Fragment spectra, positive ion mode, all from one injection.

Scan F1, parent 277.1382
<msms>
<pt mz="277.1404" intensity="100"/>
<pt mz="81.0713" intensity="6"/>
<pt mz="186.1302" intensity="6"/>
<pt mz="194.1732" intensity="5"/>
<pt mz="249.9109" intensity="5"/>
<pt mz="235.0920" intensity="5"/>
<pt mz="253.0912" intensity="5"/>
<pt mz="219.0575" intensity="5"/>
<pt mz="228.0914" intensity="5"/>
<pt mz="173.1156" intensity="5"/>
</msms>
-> Tentative composition C14H22NaO4+. This ion alone may not settle the call. tR 296 s.

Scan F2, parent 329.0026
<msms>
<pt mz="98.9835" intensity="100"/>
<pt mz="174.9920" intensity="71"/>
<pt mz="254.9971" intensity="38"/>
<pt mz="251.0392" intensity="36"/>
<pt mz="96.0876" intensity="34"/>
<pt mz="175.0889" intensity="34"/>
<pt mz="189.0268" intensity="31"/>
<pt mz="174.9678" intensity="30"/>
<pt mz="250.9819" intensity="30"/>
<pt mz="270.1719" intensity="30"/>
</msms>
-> Tentatively sultiame, NS(=O)(=O)c1ccc(N2CCCCS2(=O)=O)cc1 (C10H14N2O4S2, [M+K]+). This scan alone may not settle the call. tR 296 s.
Ranked candidates for C10H14N2O4S2 [M+K]+: sultiame, NS(=O)(=O)c1ccc(N2CCCCS2(=O)=O)cc1: 52%; something else: 48%

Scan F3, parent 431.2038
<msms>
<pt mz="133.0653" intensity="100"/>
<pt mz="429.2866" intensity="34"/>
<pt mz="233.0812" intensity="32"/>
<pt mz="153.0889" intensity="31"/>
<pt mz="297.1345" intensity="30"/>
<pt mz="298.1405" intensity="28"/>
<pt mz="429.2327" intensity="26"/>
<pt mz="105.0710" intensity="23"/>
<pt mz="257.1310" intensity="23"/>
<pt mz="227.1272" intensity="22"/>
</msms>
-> Composition C24H31O7+; not identified further. This scan alone may not settle the call. tR 298 s.

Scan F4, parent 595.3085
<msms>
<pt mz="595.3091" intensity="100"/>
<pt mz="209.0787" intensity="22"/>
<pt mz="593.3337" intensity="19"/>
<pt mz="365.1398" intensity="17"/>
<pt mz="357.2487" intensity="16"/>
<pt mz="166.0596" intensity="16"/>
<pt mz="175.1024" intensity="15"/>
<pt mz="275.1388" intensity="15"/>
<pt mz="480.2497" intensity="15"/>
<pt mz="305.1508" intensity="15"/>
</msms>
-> Tentative composition C29H48NaO11+. This ion alone may not settle the call. tR 300 s.

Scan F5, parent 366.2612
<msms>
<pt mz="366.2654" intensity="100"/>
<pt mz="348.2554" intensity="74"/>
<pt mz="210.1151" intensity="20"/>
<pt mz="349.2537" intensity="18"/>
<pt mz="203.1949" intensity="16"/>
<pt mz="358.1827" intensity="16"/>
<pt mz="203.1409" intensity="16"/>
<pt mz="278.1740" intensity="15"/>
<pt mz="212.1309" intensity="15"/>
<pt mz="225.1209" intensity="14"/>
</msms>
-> Tentative composition C21H36NO4+. This scan alone may not settle the call. tR 301 s.

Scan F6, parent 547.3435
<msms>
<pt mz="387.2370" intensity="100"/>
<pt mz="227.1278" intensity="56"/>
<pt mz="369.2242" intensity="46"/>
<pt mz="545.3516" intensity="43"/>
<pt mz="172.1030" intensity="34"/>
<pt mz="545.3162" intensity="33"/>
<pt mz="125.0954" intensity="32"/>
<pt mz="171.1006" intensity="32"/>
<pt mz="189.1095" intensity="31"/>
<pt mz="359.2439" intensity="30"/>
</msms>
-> Tentative composition C28H51O10+. This scan alone may not settle the call. tR 303 s.

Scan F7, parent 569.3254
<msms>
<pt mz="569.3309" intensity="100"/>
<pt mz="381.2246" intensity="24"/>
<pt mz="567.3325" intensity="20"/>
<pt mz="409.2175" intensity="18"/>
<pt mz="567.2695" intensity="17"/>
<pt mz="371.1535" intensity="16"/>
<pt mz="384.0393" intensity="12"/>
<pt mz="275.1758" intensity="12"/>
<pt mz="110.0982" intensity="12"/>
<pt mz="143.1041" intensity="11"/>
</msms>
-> Tentative composition C28H50NaO10+. This ion alone may not settle the call. tR 303 s.

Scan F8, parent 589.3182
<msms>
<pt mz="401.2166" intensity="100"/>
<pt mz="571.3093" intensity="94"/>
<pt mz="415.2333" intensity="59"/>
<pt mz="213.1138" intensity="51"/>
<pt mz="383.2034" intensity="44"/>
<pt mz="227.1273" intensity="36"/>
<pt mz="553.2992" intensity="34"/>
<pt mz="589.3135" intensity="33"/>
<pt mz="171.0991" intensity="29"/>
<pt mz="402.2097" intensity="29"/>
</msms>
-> Tentative composition C29H49O12+. tR 304 s.

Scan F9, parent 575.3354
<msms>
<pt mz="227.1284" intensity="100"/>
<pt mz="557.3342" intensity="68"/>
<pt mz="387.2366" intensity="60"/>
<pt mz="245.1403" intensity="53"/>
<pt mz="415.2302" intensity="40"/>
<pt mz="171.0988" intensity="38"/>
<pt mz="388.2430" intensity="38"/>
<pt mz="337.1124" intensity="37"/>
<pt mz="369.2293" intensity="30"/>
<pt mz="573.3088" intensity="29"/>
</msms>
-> Likely formula C29H50O11 ([M+H]+, ion C29H51O11+). This scan alone may not settle the call. tR 307 s.

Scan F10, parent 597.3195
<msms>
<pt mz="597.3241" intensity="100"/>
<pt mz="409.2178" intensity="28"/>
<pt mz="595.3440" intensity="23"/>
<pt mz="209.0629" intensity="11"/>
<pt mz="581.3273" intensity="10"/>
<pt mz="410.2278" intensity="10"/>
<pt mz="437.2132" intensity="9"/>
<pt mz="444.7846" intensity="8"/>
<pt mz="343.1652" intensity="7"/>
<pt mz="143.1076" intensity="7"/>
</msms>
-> Tentative composition C29H50NaO11+. tR 307 s.

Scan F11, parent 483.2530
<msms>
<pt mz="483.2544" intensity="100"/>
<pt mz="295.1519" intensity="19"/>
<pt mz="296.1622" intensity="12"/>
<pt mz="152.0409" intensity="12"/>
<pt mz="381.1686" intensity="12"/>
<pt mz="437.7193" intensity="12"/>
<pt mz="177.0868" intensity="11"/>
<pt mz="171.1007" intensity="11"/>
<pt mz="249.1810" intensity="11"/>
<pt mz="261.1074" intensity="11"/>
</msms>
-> Tentative composition C23H40NaO9+. This ion alone may not settle the call. tR 309 s.

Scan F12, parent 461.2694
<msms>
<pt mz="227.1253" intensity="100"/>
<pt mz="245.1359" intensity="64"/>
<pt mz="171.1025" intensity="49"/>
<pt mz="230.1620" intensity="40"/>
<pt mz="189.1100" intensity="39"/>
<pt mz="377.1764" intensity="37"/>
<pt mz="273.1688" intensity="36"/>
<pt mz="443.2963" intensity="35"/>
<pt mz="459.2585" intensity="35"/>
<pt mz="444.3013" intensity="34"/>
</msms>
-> Tentative composition C23H41O9+. This scan alone may not settle the call. Some main peaks are unassigned, so the spectrum may be mixed. tR 310 s.

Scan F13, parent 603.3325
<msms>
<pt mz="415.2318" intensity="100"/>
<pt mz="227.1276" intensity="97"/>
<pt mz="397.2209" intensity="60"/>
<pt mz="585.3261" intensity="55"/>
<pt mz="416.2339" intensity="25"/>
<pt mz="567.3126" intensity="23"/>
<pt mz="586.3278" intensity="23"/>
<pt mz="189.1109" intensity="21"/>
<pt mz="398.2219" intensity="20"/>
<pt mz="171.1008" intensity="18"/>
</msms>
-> Fragments: 415.2318 C21H35O8+, 227.1276 C12H19O4+. Tentative composition C30H51O12+. tR 313 s.

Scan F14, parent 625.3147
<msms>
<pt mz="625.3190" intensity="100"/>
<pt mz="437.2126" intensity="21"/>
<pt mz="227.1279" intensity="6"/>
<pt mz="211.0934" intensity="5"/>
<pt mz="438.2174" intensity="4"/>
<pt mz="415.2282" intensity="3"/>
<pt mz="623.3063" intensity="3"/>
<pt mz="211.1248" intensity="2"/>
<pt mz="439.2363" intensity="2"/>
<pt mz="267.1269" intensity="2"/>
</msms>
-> Tentative composition C30H50NaO12+. tR 313 s.

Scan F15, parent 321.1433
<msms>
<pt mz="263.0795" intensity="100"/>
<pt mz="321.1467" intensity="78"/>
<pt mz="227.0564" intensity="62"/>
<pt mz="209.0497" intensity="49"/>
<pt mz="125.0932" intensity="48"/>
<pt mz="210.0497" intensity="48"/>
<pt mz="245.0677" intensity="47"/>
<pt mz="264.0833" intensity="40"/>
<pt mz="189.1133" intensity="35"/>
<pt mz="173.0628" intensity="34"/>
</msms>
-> Tentative composition C16H21N2O5+. The call may need more than this one scan. tR 313 s.

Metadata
Source: Homo sapiens
Mass spectrometer: maXis
Study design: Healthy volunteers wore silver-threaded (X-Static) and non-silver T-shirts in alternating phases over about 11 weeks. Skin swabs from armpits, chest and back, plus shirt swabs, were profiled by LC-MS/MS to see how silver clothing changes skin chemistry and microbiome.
Sample: material: skin swab, lower back; time: Week 4; clinical group: healthy; method: reverse phase C18, positive ESI, Maxis Impact II
Title: Lululemon clothes study
MassIVE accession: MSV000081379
